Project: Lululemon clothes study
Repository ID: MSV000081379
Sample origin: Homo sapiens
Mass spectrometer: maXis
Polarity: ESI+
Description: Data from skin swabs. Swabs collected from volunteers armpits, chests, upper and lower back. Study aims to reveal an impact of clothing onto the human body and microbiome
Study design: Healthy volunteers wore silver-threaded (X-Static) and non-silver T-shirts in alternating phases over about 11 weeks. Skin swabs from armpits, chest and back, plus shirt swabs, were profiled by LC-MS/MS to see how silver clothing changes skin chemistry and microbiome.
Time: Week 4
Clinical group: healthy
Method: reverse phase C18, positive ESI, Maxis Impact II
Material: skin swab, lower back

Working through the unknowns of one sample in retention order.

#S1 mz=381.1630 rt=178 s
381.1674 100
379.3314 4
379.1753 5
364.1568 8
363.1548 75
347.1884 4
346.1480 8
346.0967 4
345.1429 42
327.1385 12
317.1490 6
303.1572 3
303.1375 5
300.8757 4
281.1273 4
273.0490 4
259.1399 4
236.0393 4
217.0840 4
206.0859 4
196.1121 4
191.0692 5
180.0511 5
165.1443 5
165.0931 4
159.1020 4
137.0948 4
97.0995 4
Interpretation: Losses from the precursor: H2O to 363.1548, 2 H2O to 345.1429. No confident formula. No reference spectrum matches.

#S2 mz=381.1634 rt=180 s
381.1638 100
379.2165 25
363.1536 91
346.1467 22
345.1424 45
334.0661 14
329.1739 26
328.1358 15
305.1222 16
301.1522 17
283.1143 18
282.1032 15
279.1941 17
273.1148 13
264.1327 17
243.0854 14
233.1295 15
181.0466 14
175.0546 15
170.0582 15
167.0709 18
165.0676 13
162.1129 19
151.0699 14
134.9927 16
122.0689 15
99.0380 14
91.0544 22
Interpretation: Losses from the precursor: H2O to 363.1536, 2 H2O to 345.1424. No confident formula. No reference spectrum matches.

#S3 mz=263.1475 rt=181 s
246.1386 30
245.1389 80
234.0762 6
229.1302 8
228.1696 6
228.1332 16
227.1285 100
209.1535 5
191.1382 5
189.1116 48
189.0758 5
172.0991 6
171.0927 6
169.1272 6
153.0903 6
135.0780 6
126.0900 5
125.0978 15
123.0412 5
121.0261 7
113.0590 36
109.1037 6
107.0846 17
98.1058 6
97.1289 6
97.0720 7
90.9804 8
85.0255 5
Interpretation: Ion C12H23O6+, likely [M+H]+ of C12H22O6; structure open. (p = 0.72).
Peak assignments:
- 245.1389 C12H21O5+ (loss of H2O)
- 227.1285 C12H19O4+ (loss of 2 H2O)
- 189.1116 C9H17O4+ (loss of C3H6O2)
- 189.0758 C8H13O5+ (loss of C4H10O)
- 153.0903 C9H13O2+
- 125.0978 C8H13O+
- 113.0590 C6H9O2+
- 107.0846 C8H11+
